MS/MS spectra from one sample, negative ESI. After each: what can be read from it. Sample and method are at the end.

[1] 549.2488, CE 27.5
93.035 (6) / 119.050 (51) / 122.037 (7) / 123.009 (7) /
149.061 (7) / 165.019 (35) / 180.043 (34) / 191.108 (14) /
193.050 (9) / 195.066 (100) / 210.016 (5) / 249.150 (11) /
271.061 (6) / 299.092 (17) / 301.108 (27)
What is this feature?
By mass alone: 119.050 C8H7O-, 93.035 C6H5O-.

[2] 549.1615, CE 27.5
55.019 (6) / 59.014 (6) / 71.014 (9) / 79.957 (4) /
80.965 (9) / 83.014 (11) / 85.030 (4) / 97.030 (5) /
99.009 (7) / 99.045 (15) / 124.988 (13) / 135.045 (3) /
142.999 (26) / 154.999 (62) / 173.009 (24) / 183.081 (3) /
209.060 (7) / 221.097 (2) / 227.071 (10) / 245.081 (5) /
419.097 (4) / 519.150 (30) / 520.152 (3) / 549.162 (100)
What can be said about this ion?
Ion formula probably C26H29O13-.

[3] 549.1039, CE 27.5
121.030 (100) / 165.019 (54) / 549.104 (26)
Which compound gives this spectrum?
[M-H]- of C28H22O12; a weak lead is O=C(O)c1ccc(C(=O)OCCOC(=O)c2ccc(C(=O)OCCOC(=O)c3ccc(C(=O)O)cc3)cc2)cc1 or something close to it.
Structure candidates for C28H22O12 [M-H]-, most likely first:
  O=C(O)c1ccc(C(=O)OCCOC(=O)c2ccc(C(=O)OCCOC(=O)c3ccc(C(=O)O)cc3)cc2)cc1, p=0.38
  other, p=0.62

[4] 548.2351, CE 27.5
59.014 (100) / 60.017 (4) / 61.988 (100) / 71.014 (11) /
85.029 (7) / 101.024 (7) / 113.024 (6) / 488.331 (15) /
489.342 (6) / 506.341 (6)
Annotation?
Ion formula probably C24H38NO13-.

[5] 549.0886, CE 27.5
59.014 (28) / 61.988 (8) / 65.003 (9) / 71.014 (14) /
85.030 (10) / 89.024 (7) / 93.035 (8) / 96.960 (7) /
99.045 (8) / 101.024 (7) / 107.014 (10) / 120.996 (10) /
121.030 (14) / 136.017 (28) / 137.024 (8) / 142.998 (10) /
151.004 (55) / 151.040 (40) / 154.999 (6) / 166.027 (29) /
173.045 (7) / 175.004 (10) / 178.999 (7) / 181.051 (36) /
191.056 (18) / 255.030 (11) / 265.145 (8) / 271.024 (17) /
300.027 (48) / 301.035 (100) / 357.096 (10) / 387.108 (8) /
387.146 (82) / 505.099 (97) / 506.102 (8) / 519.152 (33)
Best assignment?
Precursor loses CO2 to 505.099. By mass alone: 151.040 C8H7O3-, 71.014 C3H3O2-, 59.014 C2H3O2-.

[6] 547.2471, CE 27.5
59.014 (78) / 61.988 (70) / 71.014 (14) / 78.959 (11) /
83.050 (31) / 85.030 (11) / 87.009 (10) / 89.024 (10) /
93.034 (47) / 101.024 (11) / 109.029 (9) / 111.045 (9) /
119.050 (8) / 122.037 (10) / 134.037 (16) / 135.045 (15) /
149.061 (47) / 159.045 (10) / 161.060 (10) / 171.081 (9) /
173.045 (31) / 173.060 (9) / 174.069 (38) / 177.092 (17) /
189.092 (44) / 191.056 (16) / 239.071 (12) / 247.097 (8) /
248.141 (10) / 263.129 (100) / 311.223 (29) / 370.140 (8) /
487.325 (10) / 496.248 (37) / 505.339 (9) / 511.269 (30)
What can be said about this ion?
Peaks explained: 149.061 C9H9O2-, 93.034 C6H5O-, 59.014 C2H3O2-. Ion formula probably C30H40ClO7-.

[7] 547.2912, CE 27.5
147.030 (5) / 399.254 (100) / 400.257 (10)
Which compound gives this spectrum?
Composition C30H43O9-; not identified further.

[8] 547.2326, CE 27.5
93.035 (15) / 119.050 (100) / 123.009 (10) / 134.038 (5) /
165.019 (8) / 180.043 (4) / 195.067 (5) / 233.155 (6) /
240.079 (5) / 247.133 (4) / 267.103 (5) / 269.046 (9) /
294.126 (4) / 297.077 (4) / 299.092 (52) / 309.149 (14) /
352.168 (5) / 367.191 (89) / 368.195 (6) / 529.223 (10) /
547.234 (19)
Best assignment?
By mass alone: 165.019 C8H5O4-, 119.050 C8H7O-, 93.035 C6H5O-.

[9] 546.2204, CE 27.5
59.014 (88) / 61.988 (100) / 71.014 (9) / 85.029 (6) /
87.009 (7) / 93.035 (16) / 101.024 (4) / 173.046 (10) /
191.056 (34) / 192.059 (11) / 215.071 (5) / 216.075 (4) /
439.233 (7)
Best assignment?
Main product ions: 191.056 C7H11O6-, 93.035 C6H5O-, 59.014 C2H3O2-. Ion formula probably C24H36NO13-.

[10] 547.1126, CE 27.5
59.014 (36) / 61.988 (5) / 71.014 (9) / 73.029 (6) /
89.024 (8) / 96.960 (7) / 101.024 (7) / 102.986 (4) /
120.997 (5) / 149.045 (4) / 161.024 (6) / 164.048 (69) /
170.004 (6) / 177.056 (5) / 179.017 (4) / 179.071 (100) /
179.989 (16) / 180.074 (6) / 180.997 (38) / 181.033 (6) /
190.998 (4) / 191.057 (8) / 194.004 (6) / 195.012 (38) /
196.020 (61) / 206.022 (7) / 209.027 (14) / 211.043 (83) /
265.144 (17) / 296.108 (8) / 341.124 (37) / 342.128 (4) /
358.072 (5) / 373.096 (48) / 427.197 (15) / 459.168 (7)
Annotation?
By mass alone: 89.024 C3H5O3-, 71.014 C3H3O2-, 59.014 C2H3O2-.

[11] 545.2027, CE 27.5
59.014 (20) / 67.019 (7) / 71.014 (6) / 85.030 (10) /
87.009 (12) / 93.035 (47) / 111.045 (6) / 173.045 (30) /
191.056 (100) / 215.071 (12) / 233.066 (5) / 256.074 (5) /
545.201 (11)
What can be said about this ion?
By mass alone: 93.035 C6H5O-, 87.009 C3H3O3-, 59.014 C2H3O2-.

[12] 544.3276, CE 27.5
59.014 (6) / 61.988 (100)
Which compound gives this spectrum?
Ion formula probably C31H46NO7-.

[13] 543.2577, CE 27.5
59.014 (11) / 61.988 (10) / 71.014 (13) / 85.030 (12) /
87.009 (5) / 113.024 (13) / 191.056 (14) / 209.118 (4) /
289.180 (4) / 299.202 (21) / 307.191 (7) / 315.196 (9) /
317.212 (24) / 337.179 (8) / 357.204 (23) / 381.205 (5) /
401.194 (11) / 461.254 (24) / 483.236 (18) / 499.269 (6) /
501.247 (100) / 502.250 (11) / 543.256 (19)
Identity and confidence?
By mass alone: 113.024 C5H5O3-, 85.030 C4H5O2-, 71.014 C3H3O2-.

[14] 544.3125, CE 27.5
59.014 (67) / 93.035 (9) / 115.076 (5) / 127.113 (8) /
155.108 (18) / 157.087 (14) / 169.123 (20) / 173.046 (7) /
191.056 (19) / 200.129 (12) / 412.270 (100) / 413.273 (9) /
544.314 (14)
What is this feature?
Ion formula probably C27H46NO10-.

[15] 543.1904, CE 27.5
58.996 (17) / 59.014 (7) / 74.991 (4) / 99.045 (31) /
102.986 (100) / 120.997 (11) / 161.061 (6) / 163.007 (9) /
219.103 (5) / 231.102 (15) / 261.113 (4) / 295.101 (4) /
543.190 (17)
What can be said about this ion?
By mass alone: 99.045 C5H7O2-, 59.014 C2H3O2-.

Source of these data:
Source given for the study: Helianthus annuus
Instrument: Q Exactive
Dataset: Reference metabolome of Helianthus annuus, several tissues, redundant spectra removed
